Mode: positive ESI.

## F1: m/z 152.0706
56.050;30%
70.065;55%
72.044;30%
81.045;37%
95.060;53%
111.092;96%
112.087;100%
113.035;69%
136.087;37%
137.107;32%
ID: Best ion formula, uncertain: C8H10NO2+. This spectrum alone may not be enough to confirm it. Much of the strong signal is not assigned to this ion. Retention 302 s.

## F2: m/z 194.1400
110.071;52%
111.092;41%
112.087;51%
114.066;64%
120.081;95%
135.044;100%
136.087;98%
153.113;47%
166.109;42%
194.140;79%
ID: Best ion formula, uncertain: C9H16N5+. (p = 0.71). Retention 304 s.
Annotated peaks: 110.071 C5H8N3+ (loss of C4H8N2); 111.092 C6H11N2+ (loss of C3H5N3); 112.087 C5H10N3+ (loss of C4H6N2); 136.087 C7H10N3+ (loss of C2H6N2); 153.113 C7H13N4+ (loss of C2H3N); 166.109 C7H12N5+ (loss of C2H4); 194.140 C9H16N5+ (precursor)

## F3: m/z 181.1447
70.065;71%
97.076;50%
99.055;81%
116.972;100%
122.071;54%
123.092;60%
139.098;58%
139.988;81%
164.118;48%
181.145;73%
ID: Best ion formula, uncertain: C9H17N4+. (p = 0.68). Retention 304 s.
Annotated peaks: 70.065 C4H8N+; 97.076 C5H9N2+ (loss of C4H8N2); 122.071 C6H8N3+ (loss of C3H9N); 123.092 C7H11N2+ (loss of C2H6N2); 139.098 C6H11N4+ (loss of C3H6); 164.118 C9H14N3+ (loss of NH3); 181.145 C9H17N4+ (precursor)

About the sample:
Source: Mus musculus
MS platform: Q Exactive
Run details: setting: duodenum; distance from anus: 50 cm; health: Chagas disease; time: 12 days post infection; method: C8 reverse phase, positive mode, Q Exactive ddMS2; treatment: Trypanosoma cruzi infection; material: small intestine tissue
Data set: Mice GIMap Small-Intestine Positive
